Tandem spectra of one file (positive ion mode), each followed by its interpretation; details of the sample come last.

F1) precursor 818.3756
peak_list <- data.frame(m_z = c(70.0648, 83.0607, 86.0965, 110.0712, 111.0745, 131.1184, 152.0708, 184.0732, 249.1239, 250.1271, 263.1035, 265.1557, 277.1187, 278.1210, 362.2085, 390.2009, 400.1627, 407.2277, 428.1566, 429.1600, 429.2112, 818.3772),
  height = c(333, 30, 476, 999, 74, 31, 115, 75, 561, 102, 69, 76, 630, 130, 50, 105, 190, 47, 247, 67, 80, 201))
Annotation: Fragments with one fitting formula: 152.0708 C8H10NO2+, 110.0712 C5H8N3+, 86.0965 C5H12N+, 70.0648 C4H8N+. Possible markers: 110.0712 (histidine immonium), 70.0648 (proline immonium). Elutes at 522 s.

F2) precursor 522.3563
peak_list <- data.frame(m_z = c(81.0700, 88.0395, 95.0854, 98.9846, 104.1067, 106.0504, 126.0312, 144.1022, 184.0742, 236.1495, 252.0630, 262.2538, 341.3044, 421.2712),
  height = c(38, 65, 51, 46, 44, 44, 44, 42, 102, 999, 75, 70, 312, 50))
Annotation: Fragments with one fitting formula: 95.0854 C7H11+, 88.0395 C3H6NO2+. Ranked ion formulas (unconfirmed): C26H53NO7P+ 0.45. Elutes at 811 s.

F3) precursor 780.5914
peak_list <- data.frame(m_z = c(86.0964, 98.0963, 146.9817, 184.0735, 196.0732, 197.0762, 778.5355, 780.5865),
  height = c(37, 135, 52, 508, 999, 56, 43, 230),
  ion = c(NA, "C6H12N+", NA, NA, "C6H15NO4P+", NA, NA, "C45H83NO7P+ (precursor)"))
Annotation: Ion formula probably C45H83NO7P+. Elutes at 943 s.

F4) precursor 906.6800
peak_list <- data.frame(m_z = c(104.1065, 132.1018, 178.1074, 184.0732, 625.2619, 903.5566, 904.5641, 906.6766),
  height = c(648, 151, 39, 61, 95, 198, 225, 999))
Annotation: Fragments with one fitting formula: 132.1018 C6H14NO2+, 104.1065 C5H14NO+. Possible markers: 104.1065 (choline). Elutes at 1383 s.

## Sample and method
Species: Orbicella faveolata
Acquired on: impact II
Preparation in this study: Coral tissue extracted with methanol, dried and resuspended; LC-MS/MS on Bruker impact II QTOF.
Setting: ECA
Treatment: amoxicillin and epoxy
Material: coral tissue extract
Health: healthy (SCTLD absent)
Time: Winter
Title: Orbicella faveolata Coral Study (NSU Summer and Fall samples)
